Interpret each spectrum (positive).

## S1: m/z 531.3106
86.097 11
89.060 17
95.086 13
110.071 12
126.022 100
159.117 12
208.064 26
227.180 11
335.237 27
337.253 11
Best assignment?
C26H47N2O7S+; most likely C26H43NO7S as [M+NH4]+. No structure assigned. Class: Steroids and steroid derivatives. This scan alone may not settle the call. Estimated probability 0.90. Elutes at 3.0 min.
Structure candidates for C26H43NO7S [M+NH4]+, most likely first: 15% 7-oxo-taurodeoxycholate, CC(CCC(=O)NCCS(=O)(=O)O)C1CCC2C3C(=O)CC4CC(O)CCC4(C)C3CC(O)C12C | 8% CC(CCC(=O)NCCS(=O)(=O)O)C1CCC2C3C(=O)C(O)C4CC(O)CCC4(C)C3CCC12C (in silico) | 77% something else

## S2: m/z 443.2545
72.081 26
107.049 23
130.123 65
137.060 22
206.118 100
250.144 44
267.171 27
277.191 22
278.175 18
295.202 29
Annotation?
C25H35N2O5+; most likely C25H34N2O5 as [M+H]+. No structure assigned. Estimated probability 0.79. Elutes at 2.9 min.
Structure candidates for C25H34N2O5 [M+H]+, most likely first: 18% O=C(CCc1ccc(O)cc1)NCCCN(CCCCO)C(=O)CCc1ccc(O)cc1 (in silico) | 82% something else

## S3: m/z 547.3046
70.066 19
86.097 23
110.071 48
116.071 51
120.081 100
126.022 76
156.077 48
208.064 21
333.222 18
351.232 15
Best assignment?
Tentative composition C26H47N2O8S+. Estimated probability 0.54. Elutes at 3.0 min.
Structure candidates for C26H43NO8S [M+NH4]+, most likely first: 14% CC(C=CC(=O)NCCS(=O)(=O)O)C1CCC2C3C(O)C(O)C4CC(O)CCC4(C)C3CC(O)C12C | 86% something else

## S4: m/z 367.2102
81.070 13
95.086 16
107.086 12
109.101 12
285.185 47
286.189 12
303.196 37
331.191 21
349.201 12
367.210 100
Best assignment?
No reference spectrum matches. No formula scored well. Mass differences fit H2O to 349.201. Low-mass fragments fit 109.101 C8H13+, 107.086 C8H11+, 95.086 C7H11+, 81.070 C6H9+. Elutes at 3.0 min.

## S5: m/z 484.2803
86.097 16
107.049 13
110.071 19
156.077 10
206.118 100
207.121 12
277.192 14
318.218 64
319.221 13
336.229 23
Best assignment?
[M+H]+ of C27H37N3O5; best candidate, uncertain: CC(=O)NCCCCN(CCCNC(=O)CCc1ccc(O)cc1)C(=O)CCc1ccc(O)cc1. This scan alone may not settle the call. Estimated probability 0.60. Elutes at 2.9 min.
Structure candidates for C27H37N3O5 [M+H]+, most likely first: 60% CC(=O)NCCCCN(CCCNC(=O)CCc1ccc(O)cc1)C(=O)CCc1ccc(O)cc1 | 40% something else

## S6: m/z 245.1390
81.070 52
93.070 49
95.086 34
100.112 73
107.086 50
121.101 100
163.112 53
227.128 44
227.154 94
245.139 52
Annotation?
C12H21O5+; most likely C12H20O5 as [M+H]+. No structure assigned. This scan alone may not settle the call. Estimated probability 0.82. Elutes at 3.0 min.

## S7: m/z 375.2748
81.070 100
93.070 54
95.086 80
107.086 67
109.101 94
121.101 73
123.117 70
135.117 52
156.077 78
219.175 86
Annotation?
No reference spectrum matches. No formula scored well. Low-mass fragments fit 156.077 C6H10N3O2+, 123.117 C9H15+, 109.101 C8H13+, 95.086 C7H11+, 81.070 C6H9+. Elutes at 3.0 min.

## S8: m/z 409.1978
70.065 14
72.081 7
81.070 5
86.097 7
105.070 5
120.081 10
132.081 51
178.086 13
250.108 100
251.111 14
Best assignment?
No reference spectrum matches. Tentative formulas, best first: C20H29N2O7+ 0.20. Low-mass fragments fit 132.081 C9H10N+, 120.081 C8H10N+, 86.097 C5H12N+, 72.081 C4H10N+, 70.065 C4H8N+. Elutes at 2.9 min.

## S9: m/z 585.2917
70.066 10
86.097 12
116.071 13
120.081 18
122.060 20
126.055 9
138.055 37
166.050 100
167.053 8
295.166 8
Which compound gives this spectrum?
Tentative composition C30H41N4O8+. Another ion of the same compound would help confirm this. Estimated probability 0.53. Elutes at 2.9 min.

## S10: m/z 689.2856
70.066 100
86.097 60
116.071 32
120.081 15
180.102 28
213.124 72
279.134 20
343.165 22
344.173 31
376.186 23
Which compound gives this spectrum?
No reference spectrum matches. No formula scored well. Low-mass fragments fit 120.081 C8H10N+, 116.071 C5H10NO2+, 86.097 C5H12N+, 70.066 C4H8N+. Elutes at 2.9 min.

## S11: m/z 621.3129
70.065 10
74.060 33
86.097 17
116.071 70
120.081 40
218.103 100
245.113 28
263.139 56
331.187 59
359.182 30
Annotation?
C30H45N4O10+; most likely C30H44N4O10 as [M+H]+. No structure assigned. Estimated probability 0.82. Elutes at 2.9 min.

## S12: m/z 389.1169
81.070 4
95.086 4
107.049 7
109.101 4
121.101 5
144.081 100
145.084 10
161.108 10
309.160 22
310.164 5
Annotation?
C19H21N2O5S+; most likely C19H20N2O5S as [M+H]+. No structure assigned. Estimated probability 0.88. Elutes at 2.9 min.
Structure candidates for C19H20N2O5S [M+H]+, most likely first: 22% O=C(CCc1ccc(OS(=O)(=O)O)cc1)NCCc1c[nH]c2ccccc12 (in silico) | 78% something else

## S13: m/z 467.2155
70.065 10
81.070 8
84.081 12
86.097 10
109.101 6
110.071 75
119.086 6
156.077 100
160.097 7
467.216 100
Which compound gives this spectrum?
Ion formula C24H32N2NaO6+; adduct and structure open. Another ion of the same compound would help confirm this. Elutes at 3.0 min.

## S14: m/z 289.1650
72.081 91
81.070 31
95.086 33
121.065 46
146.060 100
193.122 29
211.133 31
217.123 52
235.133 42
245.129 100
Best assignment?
C14H25O6+; most likely C14H24O6 as [M+H]+. No structure assigned. This scan alone may not settle the call. Estimated probability 0.92. Elutes at 2.9 min.
Structure candidates for C14H24O6 [M+H]+, most likely first: 27% 3,10-dihydroxy-4,9-dimethyldodec-6-enedioic acid, CC(CC=CCC(C)C(O)CC(=O)O)C(O)CC(=O)O | 73% something else

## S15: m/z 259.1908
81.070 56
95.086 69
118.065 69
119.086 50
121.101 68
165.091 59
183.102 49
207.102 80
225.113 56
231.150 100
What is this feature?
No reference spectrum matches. No formula scored well. Low-mass fragments fit 118.065 C8H8N+, 95.086 C7H11+, 81.070 C6H9+. Elutes at 2.9 min.

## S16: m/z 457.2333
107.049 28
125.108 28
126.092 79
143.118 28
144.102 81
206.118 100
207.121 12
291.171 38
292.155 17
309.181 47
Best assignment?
Tentative composition C25H33N2O6+. Estimated probability 0.50. Elutes at 2.9 min.
Structure candidates for C25H32N2O6 [M+H]+, most likely first: 12% O=C(O)CCCN(CCCNC(=O)CCc1ccc(O)cc1)C(=O)CCc1ccc(O)cc1 (in silico) | 88% something else

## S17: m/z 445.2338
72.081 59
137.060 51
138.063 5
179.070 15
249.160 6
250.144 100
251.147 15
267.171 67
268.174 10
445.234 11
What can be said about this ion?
[M+H]+ of C24H32N2O6; best candidate, uncertain: JBIR-94, COc1cc(CCC(=O)NCCCCNC(=O)CCc2ccc(O)c(OC)c2)ccc1O. Class: Phenols. Estimated probability 0.70. Elutes at 3.0 min.
Structure candidates for C24H32N2O6 [M+H]+, most likely first: 70% JBIR-94, COc1cc(CCC(=O)NCCCCNC(=O)CCc2ccc(O)c(OC)c2)ccc1O | 30% something else

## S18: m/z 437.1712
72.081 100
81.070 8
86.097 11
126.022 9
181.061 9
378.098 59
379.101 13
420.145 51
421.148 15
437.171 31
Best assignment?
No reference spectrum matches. Tentative formulas, best first: C24H25N2O6+ 0.82; C16H29N4O8S+ 0.12. Mass differences fit NH3 to 420.145, C3H9N to 378.098. Low-mass fragments fit 86.097 C5H12N+, 81.070 C6H9+, 72.081 C4H10N+. Elutes at 3.0 min.

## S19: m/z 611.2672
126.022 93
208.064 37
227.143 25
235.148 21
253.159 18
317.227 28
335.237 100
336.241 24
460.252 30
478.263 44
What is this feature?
C26H47N2O10S2+; most likely C26H43NO10S2 as [M+NH4]+. No structure assigned. Class: Steroids and steroid derivatives. Estimated probability 0.83. Elutes at 3.0 min.

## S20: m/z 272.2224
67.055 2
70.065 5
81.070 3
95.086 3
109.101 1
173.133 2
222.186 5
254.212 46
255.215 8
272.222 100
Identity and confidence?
[M+H]+ of C15H29NO3; best candidate, uncertain: COC(=O)CCCCCCCC1CCC(O)C(C)N1. Estimated probability 0.50. Elutes at 2.9 min.
Structure candidates for C15H29NO3 [M+H]+, most likely first: 50% COC(=O)CCCCCCCC1CCC(O)C(C)N1 | 50% something else

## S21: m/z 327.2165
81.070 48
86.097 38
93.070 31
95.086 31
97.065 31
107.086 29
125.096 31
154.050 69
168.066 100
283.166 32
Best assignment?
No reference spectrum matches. No formula scored well. Low-mass fragments fit 125.096 C8H13O+, 97.065 C6H9O+, 95.086 C7H11+, 86.097 C5H12N+, 81.070 C6H9+. Elutes at 3.0 min.

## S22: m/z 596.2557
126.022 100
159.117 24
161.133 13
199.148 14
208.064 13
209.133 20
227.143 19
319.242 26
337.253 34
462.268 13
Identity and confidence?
[M+H]+ of C26H45NO10S2; a weak lead is 3-Sulfocholyltaurine, CC(CCC(=O)NCCS(=O)(=O)O)C1CCC2C3C(O)CC4CC(OS(=O)(=O)O)CCC4(C)C3CC(O)C12C or something close to it. Class: Steroids and steroid derivatives. Estimated probability 0.51. Elutes at 3.0 min.
Structure candidates for C26H45NO10S2 [M+H]+, most likely first: 10% CC(CCC(=O)NCCS(=O)(=O)O)C1CCC2C3C(OS(=O)(=O)O)CC4CC(O)CCC4(C)C3CC(O)C12C | 7% 3-Sulfocholyltaurine, CC(CCC(=O)NCCS(=O)(=O)O)C1CCC2C3C(O)CC4CC(OS(=O)(=O)O)CCC4(C)C3CC(O)C12C | 83% something else

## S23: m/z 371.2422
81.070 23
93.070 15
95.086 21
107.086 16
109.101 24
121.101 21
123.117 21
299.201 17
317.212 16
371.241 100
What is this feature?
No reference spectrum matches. No formula scored well. Mass differences fit 3 H2O to 317.212. Low-mass fragments fit 123.117 C9H15+, 109.101 C8H13+, 107.086 C8H11+, 95.086 C7H11+, 81.070 C6H9+. Elutes at 3.0 min.

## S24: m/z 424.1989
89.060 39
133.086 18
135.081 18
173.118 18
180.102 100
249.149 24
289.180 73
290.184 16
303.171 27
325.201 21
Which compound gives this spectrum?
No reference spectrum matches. Tentative formulas, best first: C20H31N3O5P+ 0.38. Low-mass fragments fit 173.118 C9H17O3+, 135.081 C9H11O+, 89.060 C4H9O2+. Elutes at 2.9 min.

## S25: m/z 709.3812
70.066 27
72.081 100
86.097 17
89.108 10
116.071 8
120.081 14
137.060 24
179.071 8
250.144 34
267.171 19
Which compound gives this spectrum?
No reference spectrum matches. Tentative formulas, best first: C38H53N4O9+ 0.08. Low-mass fragments fit 137.060 C8H9O2+, 120.081 C8H10N+, 86.097 C5H12N+, 72.081 C4H10N+, 70.066 C4H8N+. Elutes at 2.9 min.

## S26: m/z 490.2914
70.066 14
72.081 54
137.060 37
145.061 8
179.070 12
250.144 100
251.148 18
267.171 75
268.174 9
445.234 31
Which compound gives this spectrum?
Tentative composition C26H40N3O6+. Estimated probability 0.54. Elutes at 3.0 min.

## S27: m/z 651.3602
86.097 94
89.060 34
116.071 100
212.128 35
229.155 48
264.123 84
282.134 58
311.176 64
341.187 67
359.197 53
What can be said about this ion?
C32H51N4O10+; most likely C32H50N4O10 as [M+H]+. No structure assigned. Estimated probability 0.84. Elutes at 3.0 min.

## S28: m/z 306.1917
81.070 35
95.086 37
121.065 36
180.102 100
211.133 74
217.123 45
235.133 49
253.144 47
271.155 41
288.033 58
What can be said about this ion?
Ion formula C14H28NO6+; adduct and structure open. This scan alone may not settle the call. Estimated probability 0.97. Elutes at 2.9 min.

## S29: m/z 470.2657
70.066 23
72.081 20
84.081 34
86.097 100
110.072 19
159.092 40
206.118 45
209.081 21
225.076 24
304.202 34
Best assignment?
Tentative composition C26H36N3O5+. Another ion of the same compound would help confirm this. Estimated probability 0.68. Elutes at 2.9 min.

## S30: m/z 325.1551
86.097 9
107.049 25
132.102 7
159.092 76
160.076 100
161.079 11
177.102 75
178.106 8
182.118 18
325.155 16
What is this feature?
[M+H]+ of C19H20N2O3; best candidate, uncertain: O=C(CCc1ccc(O)cc1)NCCc1c[nH]c2ccc(O)cc12. Class: Indoles and derivatives. Estimated probability 0.56. Elutes at 3.0 min.
Structure candidates for C19H20N2O3 [M+H]+, most likely first: 56% O=C(CCc1ccc(O)cc1)NCCc1c[nH]c2ccc(O)cc12 | 44% something else

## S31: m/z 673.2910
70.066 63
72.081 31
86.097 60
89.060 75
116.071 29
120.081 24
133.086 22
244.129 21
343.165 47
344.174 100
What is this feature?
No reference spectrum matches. No formula scored well. Low-mass fragments fit 116.071 C5H10NO2+, 89.060 C4H9O2+, 86.097 C5H12N+, 72.081 C4H10N+, 70.066 C4H8N+. Elutes at 2.9 min.

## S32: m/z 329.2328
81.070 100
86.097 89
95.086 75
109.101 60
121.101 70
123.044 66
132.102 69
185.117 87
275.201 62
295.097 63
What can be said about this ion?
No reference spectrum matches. No formula scored well. Mass differences fit 3 H2O to 275.201. Low-mass fragments fit 123.044 C7H7O2+, 109.101 C8H13+, 95.086 C7H11+, 86.097 C5H12N+, 81.070 C6H9+. Elutes at 3.0 min.

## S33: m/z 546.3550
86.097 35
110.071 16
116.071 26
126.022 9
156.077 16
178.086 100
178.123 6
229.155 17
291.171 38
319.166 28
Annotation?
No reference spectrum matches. Tentative formulas, best first: C30H48N3O6+ 0.13. Low-mass fragments fit 156.077 C6H10N3O2+, 116.071 C5H10NO2+, 110.071 C5H8N3+, 86.097 C5H12N+. Elutes at 3.0 min.

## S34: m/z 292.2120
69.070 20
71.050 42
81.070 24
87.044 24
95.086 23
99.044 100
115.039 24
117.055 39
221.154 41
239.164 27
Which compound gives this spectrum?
A weak lead: FA 14:1;O3, C14H26O5, [M+NH4]+. Estimated probability 0.71. Elutes at 3.0 min.

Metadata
Organism: Mus musculus
Acquired on: Q Exactive
Material: feces
Method: C18 positive mode DDA Q Exactive
Dataset: Maternal Infant Mouse Antibiotics
MassIVE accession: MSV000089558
